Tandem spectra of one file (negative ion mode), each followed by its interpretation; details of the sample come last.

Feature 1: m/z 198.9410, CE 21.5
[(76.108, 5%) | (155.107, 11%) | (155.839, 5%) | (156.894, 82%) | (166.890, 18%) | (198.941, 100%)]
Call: Likely inorganic or metal-containing ion. RT = 38.2 min

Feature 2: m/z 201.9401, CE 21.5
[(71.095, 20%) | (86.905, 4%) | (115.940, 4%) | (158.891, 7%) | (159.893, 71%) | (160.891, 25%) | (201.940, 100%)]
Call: Likely inorganic or metal-containing ion. RT = 38.2 min

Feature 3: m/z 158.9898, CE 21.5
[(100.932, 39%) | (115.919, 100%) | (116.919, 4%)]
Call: Likely inorganic or metal-containing ion. The spectrum may be mixed. RT = 38.2 min

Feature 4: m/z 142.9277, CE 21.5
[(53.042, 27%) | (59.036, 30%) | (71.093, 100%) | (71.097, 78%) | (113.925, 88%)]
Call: Likely inorganic or metal-containing ion. This scan alone may not settle the call. The spectrum may be mixed. RT = 38.2 min

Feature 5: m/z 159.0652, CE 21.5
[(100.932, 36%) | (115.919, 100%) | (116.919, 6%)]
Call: Likely inorganic or metal-containing ion. The spectrum may be mixed. RT = 38.2 min

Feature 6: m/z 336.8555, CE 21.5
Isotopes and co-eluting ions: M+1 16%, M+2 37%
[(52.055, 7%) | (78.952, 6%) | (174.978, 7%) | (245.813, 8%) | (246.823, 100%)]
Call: Likely inorganic or metal-containing ion. RT = 38.2 min

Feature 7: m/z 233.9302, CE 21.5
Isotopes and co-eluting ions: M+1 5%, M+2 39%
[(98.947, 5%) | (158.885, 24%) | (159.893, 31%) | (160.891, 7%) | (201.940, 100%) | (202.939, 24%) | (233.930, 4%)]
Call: Likely inorganic or metal-containing ion. RT = 38.2 min

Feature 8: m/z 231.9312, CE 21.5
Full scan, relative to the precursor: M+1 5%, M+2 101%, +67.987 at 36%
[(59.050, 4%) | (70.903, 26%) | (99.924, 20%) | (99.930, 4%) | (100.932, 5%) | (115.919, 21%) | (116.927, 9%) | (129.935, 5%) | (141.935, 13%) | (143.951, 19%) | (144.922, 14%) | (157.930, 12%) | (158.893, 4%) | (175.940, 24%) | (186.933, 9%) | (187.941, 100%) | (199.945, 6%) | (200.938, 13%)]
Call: Likely inorganic or metal-containing ion. RT = 38.2 min

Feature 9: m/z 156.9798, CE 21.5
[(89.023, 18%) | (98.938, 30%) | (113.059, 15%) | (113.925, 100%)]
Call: Likely inorganic or metal-containing ion. The spectrum may be mixed. RT = 38.2 min

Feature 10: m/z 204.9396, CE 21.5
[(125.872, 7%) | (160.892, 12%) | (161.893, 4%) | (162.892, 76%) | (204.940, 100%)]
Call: Likely inorganic or metal-containing ion. RT = 38.2 min

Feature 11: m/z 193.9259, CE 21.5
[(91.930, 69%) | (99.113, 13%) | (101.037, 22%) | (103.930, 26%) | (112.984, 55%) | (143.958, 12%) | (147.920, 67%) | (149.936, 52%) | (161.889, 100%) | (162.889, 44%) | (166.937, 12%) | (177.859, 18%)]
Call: Likely inorganic or metal-containing ion. The spectrum may be mixed. RT = 38.3 min

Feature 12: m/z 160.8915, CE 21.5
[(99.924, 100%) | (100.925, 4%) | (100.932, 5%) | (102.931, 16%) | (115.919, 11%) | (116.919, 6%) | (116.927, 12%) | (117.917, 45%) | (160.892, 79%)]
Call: Likely inorganic or metal-containing ion. The spectrum may be mixed. RT = 38.3 min

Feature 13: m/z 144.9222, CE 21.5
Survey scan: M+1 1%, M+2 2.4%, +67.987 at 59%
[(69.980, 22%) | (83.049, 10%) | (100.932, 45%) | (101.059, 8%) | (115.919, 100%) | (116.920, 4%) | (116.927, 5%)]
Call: Likely inorganic or metal-containing ion. RT = 38.3 min

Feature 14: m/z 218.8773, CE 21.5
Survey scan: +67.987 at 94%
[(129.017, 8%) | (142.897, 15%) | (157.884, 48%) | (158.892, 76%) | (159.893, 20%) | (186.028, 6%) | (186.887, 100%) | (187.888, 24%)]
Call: Likely inorganic or metal-containing ion. RT = 38.3 min

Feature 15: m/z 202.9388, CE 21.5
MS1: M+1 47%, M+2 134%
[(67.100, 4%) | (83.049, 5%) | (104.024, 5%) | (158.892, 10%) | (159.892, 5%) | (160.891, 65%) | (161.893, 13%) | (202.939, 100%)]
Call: Likely inorganic or metal-containing ion. RT = 38.3 min

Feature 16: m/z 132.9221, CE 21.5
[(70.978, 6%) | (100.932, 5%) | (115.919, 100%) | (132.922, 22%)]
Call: Likely inorganic or metal-containing ion. This scan alone may not settle the call. RT = 38.3 min

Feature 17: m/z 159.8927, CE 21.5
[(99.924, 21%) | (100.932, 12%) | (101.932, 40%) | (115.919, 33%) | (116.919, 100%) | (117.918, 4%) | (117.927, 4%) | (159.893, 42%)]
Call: Likely inorganic or metal-containing ion. The spectrum may be mixed. RT = 38.3 min

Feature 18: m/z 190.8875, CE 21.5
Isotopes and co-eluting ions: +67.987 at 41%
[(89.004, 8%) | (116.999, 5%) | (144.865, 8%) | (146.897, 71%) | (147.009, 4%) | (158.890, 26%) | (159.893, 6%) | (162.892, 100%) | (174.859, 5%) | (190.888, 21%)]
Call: Likely inorganic or metal-containing ion. RT = 38.3 min

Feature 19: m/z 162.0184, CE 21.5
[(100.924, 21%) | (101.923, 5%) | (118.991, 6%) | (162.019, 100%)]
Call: Likely inorganic or metal-containing ion. This scan alone may not settle the call. The spectrum may be mixed. RT = 38.3 min

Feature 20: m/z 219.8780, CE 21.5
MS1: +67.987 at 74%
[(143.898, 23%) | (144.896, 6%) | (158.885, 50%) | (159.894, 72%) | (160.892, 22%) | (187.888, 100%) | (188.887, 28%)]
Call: Likely inorganic or metal-containing ion. RT = 38.3 min

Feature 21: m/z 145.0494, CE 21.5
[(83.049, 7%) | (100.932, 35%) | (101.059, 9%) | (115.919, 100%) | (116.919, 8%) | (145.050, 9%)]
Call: Likely inorganic or metal-containing ion. The spectrum may be mixed. RT = 38.3 min

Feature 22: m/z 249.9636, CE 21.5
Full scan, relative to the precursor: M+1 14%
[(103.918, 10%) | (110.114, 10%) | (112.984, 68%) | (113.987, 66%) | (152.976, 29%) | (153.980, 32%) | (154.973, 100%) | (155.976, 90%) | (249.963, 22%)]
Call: Likely inorganic or metal-containing ion. RT = 38.3 min

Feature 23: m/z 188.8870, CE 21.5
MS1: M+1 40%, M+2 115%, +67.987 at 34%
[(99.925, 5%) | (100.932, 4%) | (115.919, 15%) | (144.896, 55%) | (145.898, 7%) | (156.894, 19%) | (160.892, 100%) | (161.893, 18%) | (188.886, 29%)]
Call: Likely inorganic or metal-containing ion. RT = 38.3 min

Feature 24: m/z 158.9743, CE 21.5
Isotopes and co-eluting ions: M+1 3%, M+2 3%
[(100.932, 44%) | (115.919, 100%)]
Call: Likely inorganic or metal-containing ion. RT = 38.3 min

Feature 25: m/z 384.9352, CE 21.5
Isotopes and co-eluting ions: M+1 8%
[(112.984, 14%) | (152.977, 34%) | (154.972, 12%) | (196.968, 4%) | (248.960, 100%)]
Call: Likely inorganic or metal-containing ion. RT = 38.3 min

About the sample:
Organism: Solanum lycopersicum
MS platform: Thermo Q Exactive Plus Orbitrap
Study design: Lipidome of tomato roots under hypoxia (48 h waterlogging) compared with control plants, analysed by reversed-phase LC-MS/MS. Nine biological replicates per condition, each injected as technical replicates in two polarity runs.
Run details: treatment: hypoxia (48 h waterlogging); extract: isopropanol/chloroform/methanol lipid extraction; material: roots; method: C30 reversed phase, negative mode; strain: Moneymaker
Dataset: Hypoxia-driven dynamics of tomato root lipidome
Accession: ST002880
